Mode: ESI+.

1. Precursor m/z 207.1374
strong (20-100%) | 73.0645 [C4H9O+]
medium (5-20%) | 57.0333 [C3H5O+], 59.0489 [C3H7O+], 130.9659
weak (0-5%) | 74.0679, 131.1062, 131.9500, 148.9765, 149.9604, 207.1371 [C13H19O2+ precursor]
Call: Best ion formula, uncertain: C13H19O2+. Confidence 0.84. RT 387 s.

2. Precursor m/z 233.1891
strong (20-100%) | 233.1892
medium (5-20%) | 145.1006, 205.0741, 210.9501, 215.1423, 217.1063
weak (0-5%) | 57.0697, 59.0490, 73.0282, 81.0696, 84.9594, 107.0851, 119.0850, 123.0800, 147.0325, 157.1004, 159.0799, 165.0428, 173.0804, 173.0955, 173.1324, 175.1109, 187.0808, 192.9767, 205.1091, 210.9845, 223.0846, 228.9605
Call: Best ion formula, uncertain: C16H25O+. This spectrum alone may not be enough to confirm it. RT 387 s.

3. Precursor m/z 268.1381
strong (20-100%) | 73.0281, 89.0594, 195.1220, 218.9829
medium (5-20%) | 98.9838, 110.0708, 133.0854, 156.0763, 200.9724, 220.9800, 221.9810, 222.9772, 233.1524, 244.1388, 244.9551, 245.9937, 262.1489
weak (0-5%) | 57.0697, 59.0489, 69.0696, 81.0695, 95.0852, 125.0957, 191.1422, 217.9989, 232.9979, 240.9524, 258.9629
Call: Likely formula C10H18O7 ([M+NH4]+, ion C10H22NO7+). Much of the strong signal is not assigned to this ion. RT 387 s.

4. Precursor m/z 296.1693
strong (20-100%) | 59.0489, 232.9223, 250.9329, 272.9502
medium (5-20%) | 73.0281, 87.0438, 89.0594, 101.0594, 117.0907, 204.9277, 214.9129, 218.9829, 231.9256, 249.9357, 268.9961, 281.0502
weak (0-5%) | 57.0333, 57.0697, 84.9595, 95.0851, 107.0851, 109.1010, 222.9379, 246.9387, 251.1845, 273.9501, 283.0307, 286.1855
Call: Best ion formula, uncertain: C12H26NO7+. Much of the strong signal is not assigned to this ion. RT 387 s.

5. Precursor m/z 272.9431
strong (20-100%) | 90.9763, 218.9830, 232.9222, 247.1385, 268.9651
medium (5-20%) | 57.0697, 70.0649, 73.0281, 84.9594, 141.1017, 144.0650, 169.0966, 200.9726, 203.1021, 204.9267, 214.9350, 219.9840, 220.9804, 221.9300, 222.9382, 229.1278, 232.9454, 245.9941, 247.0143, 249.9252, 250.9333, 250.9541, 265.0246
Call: Fragments with one fitting formula: 70.0649 C4H8N+, 57.0697 C4H9+. RT 387 s.

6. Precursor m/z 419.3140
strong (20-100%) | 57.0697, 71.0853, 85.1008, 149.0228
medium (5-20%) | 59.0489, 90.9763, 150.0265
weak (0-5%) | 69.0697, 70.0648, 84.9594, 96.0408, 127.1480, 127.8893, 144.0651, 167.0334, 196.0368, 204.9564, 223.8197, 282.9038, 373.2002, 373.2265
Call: Candidate ion formulas, none certain: C26H43O4+, score 0.71. If right, neutral C26H42O4, [M+H]+. Under C26H43O4+: fragments: 167.0334 C8H7O4+, 149.0228 C8H5O3+, 85.1008 C6H13+, 71.0853 C5H11+, 59.0489 C3H7O+, 57.0697 C4H9+. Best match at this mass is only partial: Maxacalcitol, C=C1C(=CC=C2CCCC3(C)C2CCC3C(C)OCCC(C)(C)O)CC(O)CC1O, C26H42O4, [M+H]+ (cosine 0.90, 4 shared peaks). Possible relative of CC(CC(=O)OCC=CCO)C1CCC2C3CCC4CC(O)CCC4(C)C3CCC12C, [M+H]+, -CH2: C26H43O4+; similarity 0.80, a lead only. RT 387 s.

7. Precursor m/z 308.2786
strong (20-100%) | 57.0697 [C4H9+], 59.0490 [C3H7O+], 71.0853 [C5H11+], 73.0282 [C3H5O2+], 85.1009 [C6H13+], 89.0594, 101.0593 [C5H9O2+], 133.0855, 151.0960 [C6H15O4+]
medium (5-20%) | 57.0334 [C3H5O+], 87.0437 [C4H7O2+], 107.0699 [C4H11O3+], 117.0905 [C6H13O2+], 281.0537, 291.2526 [C16H35O4+ (NH3 lost)], 299.0646
weak (0-5%) | 69.0697 [C5H9+], 72.0441, 73.0645 [C4H9O+], 81.0696, 84.9594, 99.0798, 99.1166, 115.0750, 190.9883, 201.8641, 219.8749, 284.9032
Call: [M+NH4]+ of C16H34O4; a weak lead is 2-[2-(2-decoxyethoxy)ethoxy]ethanol, CCCCCCCCCCOCCOCCOCCO or something close to it. Class: Organooxygen compounds. Confidence 0.51. RT 387 s.
Possible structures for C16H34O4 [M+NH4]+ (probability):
2-[2-(2-decoxyethoxy)ethoxy]ethanol, CCCCCCCCCCOCCOCCOCCO, p=0.14
other, p=0.86

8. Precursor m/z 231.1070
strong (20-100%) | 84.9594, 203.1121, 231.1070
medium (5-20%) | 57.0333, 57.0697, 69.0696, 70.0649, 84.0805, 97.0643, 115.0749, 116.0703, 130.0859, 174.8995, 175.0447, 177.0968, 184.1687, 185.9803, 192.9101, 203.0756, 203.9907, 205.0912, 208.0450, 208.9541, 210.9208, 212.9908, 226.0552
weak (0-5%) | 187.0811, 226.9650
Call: Losses from the precursor: CO to 203.1121, C2H4 to 203.0756, C4H8 to 175.0447. Fragments with one fitting formula: 130.0859 C6H12NO2+, 116.0703 C5H10NO2+, 70.0649 C4H8N+. Commonly read as 70.0649 (proline immonium), though other structures fit. RT 388 s.

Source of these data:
Species: Archangium primigenium
Mass spectrometer: Orbitrap Fusion
Method: Orbitrap Fusion
Study: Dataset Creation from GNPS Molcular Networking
Keywords: Archangium
MassIVE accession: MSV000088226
